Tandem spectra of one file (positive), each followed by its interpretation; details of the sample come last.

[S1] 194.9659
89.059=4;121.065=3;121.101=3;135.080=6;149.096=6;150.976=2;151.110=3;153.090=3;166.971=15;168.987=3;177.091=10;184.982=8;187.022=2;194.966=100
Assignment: Neutral losses: CO to 166.971, CO2 to 150.976. Formula: undetermined. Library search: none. tR 60 s.

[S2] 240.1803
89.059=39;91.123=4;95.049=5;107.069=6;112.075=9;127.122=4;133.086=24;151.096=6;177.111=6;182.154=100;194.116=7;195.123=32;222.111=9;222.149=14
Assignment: Ion formula probably C10H26NO5+. tR 93 s.

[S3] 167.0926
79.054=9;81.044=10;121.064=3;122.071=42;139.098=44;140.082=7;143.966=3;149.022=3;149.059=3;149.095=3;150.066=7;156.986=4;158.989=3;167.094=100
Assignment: C7H11N4O+; most likely C7H10N4O as [M+H]+. No structure assigned. tR 38 s.
Fragment ions: 167.094: C7H11N4O+ precursor; 150.066: C7H8N3O+ loss of NH3; 140.082: C6H10N3O+ loss of HCN; 139.098: C6H11N4+ loss of CO; 122.071: C6H8N3+ loss of CH3NO; 81.044: C4H5N2+ loss of C3H6N2O
Chance of each structure for C7H10N4O [M+H]+: 4-amino-5-formamidomethyl-2-methylpyrimidine, Cc1ncc(CNC=O)c(N)n1 (0.48); something else (0.52)

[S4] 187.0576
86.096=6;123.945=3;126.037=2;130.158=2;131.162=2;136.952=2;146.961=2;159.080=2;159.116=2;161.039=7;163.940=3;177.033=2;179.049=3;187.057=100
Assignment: Likely inorganic or metal-containing ion. This scan alone may not settle the call. tR 72 s.

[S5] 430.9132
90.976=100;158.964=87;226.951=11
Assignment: Likely salt cluster ion: C6H6O12Na7+. tR 44 s.

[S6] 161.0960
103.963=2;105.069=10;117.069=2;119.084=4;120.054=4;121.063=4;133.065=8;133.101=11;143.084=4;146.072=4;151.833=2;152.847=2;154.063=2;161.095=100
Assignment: Ion formula C11H13O+; adduct and structure open. This scan alone may not settle the call. tR 30 s.
Fragment ions: 161.095: C11H13O+ precursor; 146.072: C10H10O+•; 133.101: C10H13+ loss of CO; 133.065: C9H9O+ loss of C2H4; 119.084: C9H11+ loss of C2H2O; 117.069: C9H9+ loss of C2H4O; 105.069: C8H9+ loss of C3H4O
Chance of each structure: 2,8-dimethyl-3,4-dihydro-2H-chromen-4-ol, Cc1cccc2c1OC(C)CC2O as [M+H-H2O]+ (0.04); 2,6-dimethyl-2H-chromene, Cc1ccc2c(c1)C=CC(C)O2 as [M+H]+ (0.03); 2,7-dimethyl-2H-chromene, Cc1ccc2c(c1)OC(C)C=C2 as [M+H]+ (0.03); Cc1ccc2c(c1)C(O)C(C)CO2 as [M+H-H2O]+ (in silico) (0.03); something else (0.87)

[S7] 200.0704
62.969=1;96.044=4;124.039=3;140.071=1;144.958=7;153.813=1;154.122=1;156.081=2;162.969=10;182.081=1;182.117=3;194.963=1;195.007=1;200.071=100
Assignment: Ion formula probably C12H10NO2+. This scan alone may not settle the call. tR 67 s.

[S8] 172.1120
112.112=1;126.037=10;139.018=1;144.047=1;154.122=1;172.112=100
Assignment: Ion formula probably C12H14N+. This scan alone may not settle the call. tR 56 s.

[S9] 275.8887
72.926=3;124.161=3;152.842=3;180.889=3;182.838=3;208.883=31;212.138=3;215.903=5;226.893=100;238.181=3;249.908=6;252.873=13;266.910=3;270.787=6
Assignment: Likely inorganic or metal-containing ion. tR 35 s.

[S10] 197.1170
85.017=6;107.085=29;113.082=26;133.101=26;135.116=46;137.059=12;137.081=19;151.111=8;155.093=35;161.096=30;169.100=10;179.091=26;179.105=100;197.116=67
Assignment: Likely Loliolide, CC1(C)CC(O)CC2(C)OC(=O)C=C12 (C11H16O3, [M+H]+). This scan alone may not settle the call. tR 24 s.
Fragment ions: 197.116: C11H17O3+ precursor; 179.105: C11H15O2+ loss of H2O; 161.096: C11H13O+ loss of 2 H2O; 151.111: C10H15O+ loss of CH2O2; 137.059: C8H9O2+ loss of C3H8O; 135.116: C10H15+ loss of CH2O3; 133.101: C10H13+ loss of CH2O2 + H2O; 107.085: C8H11+ loss of C3H6O3
Chance of each structure for C11H16O3 [M+H]+: Loliolide, CC1(C)CC(O)CC2(C)OC(=O)C=C12 (0.83); something else (0.17)

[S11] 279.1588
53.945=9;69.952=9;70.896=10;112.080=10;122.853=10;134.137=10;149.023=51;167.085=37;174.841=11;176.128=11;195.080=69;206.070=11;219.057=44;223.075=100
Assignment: Ion formula C16H23O4+; adduct and structure open. This scan alone may not settle the call. tR 23 s.

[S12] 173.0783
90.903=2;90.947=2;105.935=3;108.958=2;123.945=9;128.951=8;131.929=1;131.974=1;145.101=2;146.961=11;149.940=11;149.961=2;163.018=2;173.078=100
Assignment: Likely inorganic or metal-containing ion. tR 65 s.

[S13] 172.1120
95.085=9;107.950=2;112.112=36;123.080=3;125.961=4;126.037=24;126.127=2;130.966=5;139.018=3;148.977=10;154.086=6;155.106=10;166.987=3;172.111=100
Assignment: Formula: undetermined. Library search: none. tR 81 s.

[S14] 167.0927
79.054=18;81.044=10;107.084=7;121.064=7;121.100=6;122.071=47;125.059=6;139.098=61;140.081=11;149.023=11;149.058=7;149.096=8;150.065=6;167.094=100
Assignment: Neutral losses: HCN to 140.081, CO to 139.098, CH3NO to 122.071. Tentative formulas, best first: C7H11N4O+ (score 0.89, explains 53%). If C7H11N4O+: fragments: 150.065 C7H8N3O+, 140.081 C6H10N3O+, 139.098 C6H11N4+, 122.071 C6H8N3+, 81.044 C4H5N2+. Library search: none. tR 59 s.

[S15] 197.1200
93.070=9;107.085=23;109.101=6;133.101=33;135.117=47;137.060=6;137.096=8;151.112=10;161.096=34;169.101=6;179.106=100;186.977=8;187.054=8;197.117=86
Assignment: Small ions: 169.101 C13H13+. Formula: undetermined. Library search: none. tR 55 s.

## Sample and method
Source given for the study: environmental samples
MS platform: Q Exactive
Preparation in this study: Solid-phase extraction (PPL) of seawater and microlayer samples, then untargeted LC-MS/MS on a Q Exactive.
Setting: seaspray mesocosm
Material: filter
Extract: solid-phase extraction (PPL)
Title: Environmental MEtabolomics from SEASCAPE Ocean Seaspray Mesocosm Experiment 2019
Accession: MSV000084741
